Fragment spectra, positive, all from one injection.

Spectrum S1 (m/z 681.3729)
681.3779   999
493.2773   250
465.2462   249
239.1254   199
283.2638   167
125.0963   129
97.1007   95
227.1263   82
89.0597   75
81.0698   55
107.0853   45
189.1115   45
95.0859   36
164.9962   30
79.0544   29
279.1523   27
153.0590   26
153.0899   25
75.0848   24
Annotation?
Low-mass fragments fit 107.0853 C8H11+, 97.1007 C7H13+, 95.0859 C7H11+, 89.0597 C4H9O2+, 81.0698 C6H9+, 79.0544 C6H7+. Possible markers: 89.0597 (polyethylene glycol unit). Retention 6.8 min.

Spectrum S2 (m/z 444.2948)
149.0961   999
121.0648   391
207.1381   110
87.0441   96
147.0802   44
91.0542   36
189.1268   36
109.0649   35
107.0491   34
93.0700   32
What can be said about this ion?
Ranked ion formulas (unconfirmed): C23H42NO7+, score 0.78. Assuming C23H42NO7+: fragment formulas: 207.1381 C13H19O2+, 149.0961 C10H13O+, 147.0802 C10H11O+, 121.0648 C8H9O+, 87.0441 C4H7O2+. Retention 6.3 min.

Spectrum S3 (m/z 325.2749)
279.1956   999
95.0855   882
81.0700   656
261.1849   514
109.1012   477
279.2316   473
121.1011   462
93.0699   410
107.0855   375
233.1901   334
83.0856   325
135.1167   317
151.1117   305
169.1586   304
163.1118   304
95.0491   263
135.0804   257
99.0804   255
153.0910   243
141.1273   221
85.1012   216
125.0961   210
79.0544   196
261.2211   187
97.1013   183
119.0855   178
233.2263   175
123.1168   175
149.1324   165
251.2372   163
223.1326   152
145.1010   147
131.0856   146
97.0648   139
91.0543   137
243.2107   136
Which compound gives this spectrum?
Ion formula C20H37O3+; adduct and structure open. Estimated probability 1.00. Retention 6.7 min.
Fragment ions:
- 79.0544 = C6H7+
- 81.0700 = C6H9+
- 83.0856 = C6H11+
- 85.1012 = C6H13+
- 91.0543 = C7H7+
- 93.0699 = C7H9+
- 95.0491 = C6H7O+
- 95.0855 = C7H11+
- 97.0648 = C6H9O+
- 97.1013 = C7H13+
- 99.0804 = C6H11O+
- 107.0855 = C8H11+
- 109.1012 = C8H13+
- 119.0855 = C9H11+
- 121.1011 = C9H13+
- 123.1168 = C9H15+
- 131.0856 = C10H11+ loss of C10H26O3
- 135.1167 = C10H15+ loss of C10H22O3
- 141.1273 = C9H17O+ loss of C11H20O2
- 145.1010 = C11H13+ loss of C9H24O3
- 149.1324 = C11H17+ loss of C9H20O3
- 151.1117 = C10H15O+ loss of C10H22O2
- 153.0910 = C9H13O2+ loss of C11H24O
- 163.1118 = C11H15O+ loss of C9H22O2
- 169.1586 = C11H21O+ loss of C9H16O2
- 233.2263 = C17H29+ loss of C3H8O3
- 243.2107 = C18H27+ loss of C2H10O3
- 251.2372 = C17H31O+ loss of C3H6O2
- 261.2211 = C18H29O+ loss of C2H8O2
- 279.2316 = C18H31O2+ loss of C2H6O

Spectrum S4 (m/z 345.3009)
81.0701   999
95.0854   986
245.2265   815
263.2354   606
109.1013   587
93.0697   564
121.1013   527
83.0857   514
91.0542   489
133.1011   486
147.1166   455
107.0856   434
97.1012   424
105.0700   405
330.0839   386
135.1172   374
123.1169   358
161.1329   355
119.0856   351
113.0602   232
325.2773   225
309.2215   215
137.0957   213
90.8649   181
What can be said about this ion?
Tentative composition C20H41O4+. Estimated probability 0.63. Retention 6.5 min.
Fragment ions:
- 81.0701 = C6H9+
- 83.0857 = C6H11+
- 91.0542 = C7H7+
- 93.0697 = C7H9+
- 95.0854 = C7H11+
- 97.1012 = C7H13+
- 105.0700 = C8H9+
- 107.0856 = C8H11+
- 109.1013 = C8H13+
- 113.0602 = C6H9O2+
- 119.0856 = C9H11+
- 121.1013 = C9H13+
- 123.1169 = C9H15+
- 133.1011 = C10H13+
- 135.1172 = C10H15+
- 137.0957 = C9H13O+
- 147.1166 = C11H15+ loss of C9H26O4
- 161.1329 = C12H17+ loss of C8H24O4
- 245.2265 = C18H29+ loss of C2H12O4

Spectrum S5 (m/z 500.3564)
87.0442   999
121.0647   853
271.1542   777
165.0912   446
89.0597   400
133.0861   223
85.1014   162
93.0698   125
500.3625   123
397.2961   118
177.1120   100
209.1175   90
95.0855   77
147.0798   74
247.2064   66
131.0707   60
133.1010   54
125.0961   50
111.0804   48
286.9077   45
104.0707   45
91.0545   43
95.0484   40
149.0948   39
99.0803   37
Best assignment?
Likely formula C27H46O7 ([M+NH4]+, ion C27H50NO7+). Estimated probability 0.70. Retention 7.0 min.
Fragment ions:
- 85.1014 = C6H13+
- 87.0442 = C4H7O2+
- 91.0545 = C7H7+
- 93.0698 = C7H9+
- 95.0855 = C7H11+
- 111.0804 = C7H11O+
- 121.0647 = C8H9O+
- 131.0707 = C6H11O3+
- 133.1010 = C10H13+
- 147.0798 = C10H11O+
- 165.0912 = C10H13O2+
- 209.1175 = C12H17O3+
- 247.2064 = C17H27O+
- 271.1542 = C14H23O5+
- 397.2961 = C23H41O5+ loss of C4H9NO2
- 500.3625 = precursor
Ranked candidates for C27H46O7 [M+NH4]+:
- CCCCCCCCCc1ccc(OCCOCCOCCOCCOCCOC(C)=O)cc1 23%
- not listed 77%

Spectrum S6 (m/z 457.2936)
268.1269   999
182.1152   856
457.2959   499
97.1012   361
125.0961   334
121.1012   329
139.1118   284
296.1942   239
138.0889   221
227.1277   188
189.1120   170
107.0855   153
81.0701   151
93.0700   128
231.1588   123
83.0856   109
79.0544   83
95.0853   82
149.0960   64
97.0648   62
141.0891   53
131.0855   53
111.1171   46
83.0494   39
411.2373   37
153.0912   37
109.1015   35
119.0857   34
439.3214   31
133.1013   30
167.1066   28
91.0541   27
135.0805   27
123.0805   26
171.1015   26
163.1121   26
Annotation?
Tentative composition C20H45N2O7S+. Another ion of the same compound would help confirm this. Estimated probability 0.81. Retention 5.5 min.
Fragment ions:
- 79.0544 = C6H7+
- 81.0701 = C6H9+
- 83.0856 = C6H11+
- 93.0700 = C7H9+
- 95.0853 = C7H11+
- 97.0648 = C6H9O+
- 97.1012 = C7H13+
- 107.0855 = C8H11+
- 111.1171 = C8H15+
- 121.1012 = C9H13+
- 131.0855 = C10H11+
- 139.1118 = C9H15O+
- 149.0960 = C10H13O+
- 189.1120 = C9H17O4+
- 227.1277 = C12H19O4+
- 231.1588 = C12H23O4+
- 457.2959 = precursor

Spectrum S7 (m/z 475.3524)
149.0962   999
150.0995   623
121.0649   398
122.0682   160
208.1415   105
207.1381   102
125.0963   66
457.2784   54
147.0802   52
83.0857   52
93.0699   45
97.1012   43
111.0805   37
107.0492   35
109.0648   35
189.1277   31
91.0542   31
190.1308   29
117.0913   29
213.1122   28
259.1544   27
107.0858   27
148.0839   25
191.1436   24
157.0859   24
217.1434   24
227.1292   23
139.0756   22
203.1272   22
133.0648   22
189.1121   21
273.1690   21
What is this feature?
Ranked ion formulas (unconfirmed): C28H47N2O4+, score 0.57. Assuming C28H47N2O4+: assigned ions: 207.1381 C13H19O2+, 149.0962 C10H13O+, 147.0802 C10H11O+, 121.0649 C8H9O+, 97.1012 C7H13+, 93.0699 C7H9+, 83.0857 C6H11+. Retention 5.9 min.

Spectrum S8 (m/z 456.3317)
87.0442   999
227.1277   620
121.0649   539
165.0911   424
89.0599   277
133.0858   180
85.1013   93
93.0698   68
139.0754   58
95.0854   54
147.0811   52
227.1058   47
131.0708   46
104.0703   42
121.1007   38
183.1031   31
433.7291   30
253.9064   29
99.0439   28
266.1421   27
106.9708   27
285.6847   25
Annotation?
Ranked ion formulas (unconfirmed): C25H46NO6+, score 0.84. Assuming C25H46NO6+: assigned ions: 227.1277 C12H19O4+, 227.1058 C15H15O2+, 165.0911 C10H13O2+, 147.0811 C10H11O+, 139.0754 C8H11O2+, 131.0708 C6H11O3+, 121.0649 C8H9O+, 95.0854 C7H11+, 93.0698 C7H9+, 87.0442 C4H7O2+, 85.1013 C6H13+. Retention 7.0 min.

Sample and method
Organism listed for the study: Homo sapiens
MS platform: Q Exactive
Run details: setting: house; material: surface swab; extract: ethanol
Data set: Homechem LCMS data
MassIVE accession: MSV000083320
